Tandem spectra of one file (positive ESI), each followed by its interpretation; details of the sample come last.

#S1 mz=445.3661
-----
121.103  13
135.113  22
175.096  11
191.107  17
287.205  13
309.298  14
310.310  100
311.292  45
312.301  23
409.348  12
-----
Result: Tentative composition C29H49O3+. This scan alone may not settle the call. Much of the strong signal is not assigned to this ion. RT 450 s.

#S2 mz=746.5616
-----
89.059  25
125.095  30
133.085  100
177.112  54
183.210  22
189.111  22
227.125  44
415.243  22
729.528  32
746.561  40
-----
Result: Tentative composition C37H80NO13+. RT 391 s.
Assigned peaks: 746.561: C37H80NO13+ (precursor); 189.111: C9H17O4+; 183.210: C13H27+; 125.095: C8H13O+; 89.059: C4H9O2+

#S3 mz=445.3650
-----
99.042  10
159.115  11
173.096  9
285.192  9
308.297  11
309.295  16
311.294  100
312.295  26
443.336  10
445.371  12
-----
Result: Tentative composition C29H49O3+. This scan alone may not settle the call. RT 436 s.
Assigned peaks: 445.371: C29H49O3+ (precursor); 311.294: C20H39O2+; 173.096: C12H13O+

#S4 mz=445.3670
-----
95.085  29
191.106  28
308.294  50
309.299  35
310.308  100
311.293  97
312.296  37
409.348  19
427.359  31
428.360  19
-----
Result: Tentative composition C29H49O3+. Much of the strong signal is not assigned to this ion. RT 448 s.

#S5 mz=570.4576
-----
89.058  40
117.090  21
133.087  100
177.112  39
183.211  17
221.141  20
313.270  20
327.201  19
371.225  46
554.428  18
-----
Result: Tentative composition C29H64NO9+. RT 407 s.
Ranked candidates for C29H60O9 [M+NH4]+: CCCCCCCCCCCCCOCCOCCOCCOCCOCCOCCOCCOCCO (0.15); CC(C)CCCCCCCCCCOCCOCCOCCOCCOCCOCCOCCOCCO (0.03); other (0.82)
Assigned peaks: 554.428: C28H60NO9+; 327.201: C14H31O8+; 221.141: C13H19NO2+•; 183.211: C13H27+

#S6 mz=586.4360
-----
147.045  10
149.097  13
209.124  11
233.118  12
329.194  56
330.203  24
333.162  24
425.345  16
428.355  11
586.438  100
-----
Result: Small ions: 149.097 C10H13O+. No formula scored well. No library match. RT 486 s.

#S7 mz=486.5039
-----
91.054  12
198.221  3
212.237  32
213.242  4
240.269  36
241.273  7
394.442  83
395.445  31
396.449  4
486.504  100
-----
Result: Likely formula C34H64N ([M]+, ion C34H64N+). Likely class: Benzene and substituted derivatives. RT 550 s.
Ranked candidates for C34H64N [M]+: CCCCCCCCCCCCCC[N+](C)(CCCCCCCCCCCC)Cc1ccccc1 (in silico) (0.17); benzyl-methyl-di(tridecyl)azanium, CCCCCCCCCCCCC[N+](C)(CCCCCCCCCCCCC)Cc1ccccc1 (0.06); other (0.77)
Assigned peaks: 486.504: C34H64N+ (precursor); 394.442: C27H56N+; 240.269: C16H34N+; 212.237: C14H30N+; 198.221: C13H28N+; 91.054: C7H7+

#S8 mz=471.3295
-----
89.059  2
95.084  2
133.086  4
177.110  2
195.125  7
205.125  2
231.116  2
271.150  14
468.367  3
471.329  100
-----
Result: Small ions: 89.059 C4H9O2+. No formula scored well. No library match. RT 396 s.

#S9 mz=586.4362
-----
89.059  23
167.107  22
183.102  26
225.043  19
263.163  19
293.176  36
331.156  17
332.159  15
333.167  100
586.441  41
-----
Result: Small ions: 89.059 C4H9O2+. No formula scored well. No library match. RT 496 s.

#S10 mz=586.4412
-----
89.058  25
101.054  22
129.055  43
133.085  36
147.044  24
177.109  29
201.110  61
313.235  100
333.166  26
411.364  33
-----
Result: Small ions: 129.055 C6H9O3+. No formula scored well. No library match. RT 507 s.

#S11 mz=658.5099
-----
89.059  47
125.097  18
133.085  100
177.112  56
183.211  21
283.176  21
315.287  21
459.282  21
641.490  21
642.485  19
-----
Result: Likely formula C33H68O11 ([M+NH4]+, ion C33H72NO11+). RT 395 s.
Ranked candidates for C33H68O11 [M+NH4]+: C13-Alcohol-10-ethoxylate, CCCCCCCCCCCCCOCCOCCOCCOCCOCCOCCOCCOCCOCCOCCO (0.21); other (0.79)
Assigned peaks: 459.282: C20H43O11+; 283.176: C12H27O7+; 183.211: C13H27+; 125.097: C8H13O+; 89.059: C4H9O2+

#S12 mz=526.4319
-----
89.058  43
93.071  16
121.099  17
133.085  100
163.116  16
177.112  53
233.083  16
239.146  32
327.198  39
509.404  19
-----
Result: Tentative composition C27H60NO8+. This scan alone may not settle the call. RT 396 s.

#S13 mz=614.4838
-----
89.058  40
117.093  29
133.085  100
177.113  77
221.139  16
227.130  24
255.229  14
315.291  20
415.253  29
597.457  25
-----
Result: Tentative composition C31H68NO10+. RT 394 s.

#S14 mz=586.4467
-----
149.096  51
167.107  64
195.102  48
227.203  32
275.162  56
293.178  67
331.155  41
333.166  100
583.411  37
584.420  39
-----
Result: No formula scored well. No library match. RT 499 s.

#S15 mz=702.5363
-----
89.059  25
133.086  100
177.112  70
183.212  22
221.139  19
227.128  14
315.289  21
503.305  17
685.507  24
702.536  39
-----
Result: Tentatively CCCCCCCCCCCCCOCCOCCOCCOCCOCCOCCOCCOCCOCCOCCOCCO or a related isomer (C35H72O12, [M+NH4]+). Likely class: Organooxygen compounds. RT 398 s.
Ranked candidates for C35H72O12 [M+NH4]+: CCCCCCCCCCCCCOCCOCCOCCOCCOCCOCCOCCOCCOCCOCCOCCO (0.41); CC(C)CCCCCCCCCCOCCOCCOCCOCCOCCOCCOCCOCCOCCOCCOCCO (0.07); other (0.52)
Assigned peaks: 702.536: C35H76NO12+ (precursor); 685.507: C35H73O12+; 503.305: C22H47O12+; 315.289: C19H39O3+; 227.128: C12H19O4+; 221.139: C10H21O5+; 183.212: C13H27+; 89.059: C4H9O2+

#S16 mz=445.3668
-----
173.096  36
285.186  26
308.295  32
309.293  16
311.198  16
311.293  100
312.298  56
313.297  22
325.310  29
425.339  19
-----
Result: Tentative composition C29H49O3+. RT 432 s.

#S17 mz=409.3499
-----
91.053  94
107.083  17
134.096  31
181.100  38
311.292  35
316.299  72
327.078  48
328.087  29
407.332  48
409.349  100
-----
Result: Small ions: 91.053 C7H7+. No formula scored well. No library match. RT 435 s.

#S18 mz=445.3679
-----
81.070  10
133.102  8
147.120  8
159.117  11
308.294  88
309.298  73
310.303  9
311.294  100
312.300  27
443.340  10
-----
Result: Tentative composition C29H49O3+. Much of the strong signal is not assigned to this ion. RT 438 s.

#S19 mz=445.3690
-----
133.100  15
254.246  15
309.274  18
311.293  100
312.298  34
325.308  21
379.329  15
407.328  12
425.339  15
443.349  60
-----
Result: Tentative composition C29H49O3+. This scan alone may not settle the call. RT 423 s.

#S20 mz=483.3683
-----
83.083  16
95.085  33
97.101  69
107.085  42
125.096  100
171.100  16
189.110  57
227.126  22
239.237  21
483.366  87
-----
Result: Tentative composition C28H51O6+. Possibly formed in the source. RT 463 s.
Assigned peaks: 483.366: C28H51O6+ (precursor); 239.237: C16H31O+; 227.126: C12H19O4+; 125.096: C8H13O+; 107.085: C8H11+; 97.101: C7H13+; 95.085: C7H11+

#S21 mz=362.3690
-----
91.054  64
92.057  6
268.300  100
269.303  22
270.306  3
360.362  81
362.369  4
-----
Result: Tentative composition C25H46N+. The selected precursor is its M+2 isotope peak. RT 408 s.

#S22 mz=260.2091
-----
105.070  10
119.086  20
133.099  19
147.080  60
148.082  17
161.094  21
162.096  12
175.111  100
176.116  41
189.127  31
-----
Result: No formula scored well. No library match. RT 410 s.

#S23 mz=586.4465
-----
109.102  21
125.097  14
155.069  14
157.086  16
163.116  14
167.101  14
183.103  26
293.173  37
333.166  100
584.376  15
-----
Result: Small ions: 125.097 C8H13O+, 109.102 C8H13+. No formula scored well. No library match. RT 497 s.

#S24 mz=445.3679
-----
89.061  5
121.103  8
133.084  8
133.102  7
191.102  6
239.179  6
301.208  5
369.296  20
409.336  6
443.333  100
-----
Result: Tentative composition C29H49O3+. Much of the strong signal is not assigned to this ion. RT 389 s.

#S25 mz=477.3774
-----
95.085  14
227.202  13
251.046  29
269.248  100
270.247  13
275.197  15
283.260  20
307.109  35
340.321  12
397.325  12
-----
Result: Small ions: 95.085 C7H11+. No formula scored well. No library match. RT 437 s.

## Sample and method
Species: Homo sapiens
Instrument: maXis
Study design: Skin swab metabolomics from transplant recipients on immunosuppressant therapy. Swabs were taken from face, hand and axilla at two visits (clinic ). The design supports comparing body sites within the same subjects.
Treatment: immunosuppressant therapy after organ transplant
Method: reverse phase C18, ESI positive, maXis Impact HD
Time: lab visit
Clinical group: transplant recipients, chronic illness
Side: Left
Extract: methanol 100%
Material: hand skin swab
Title: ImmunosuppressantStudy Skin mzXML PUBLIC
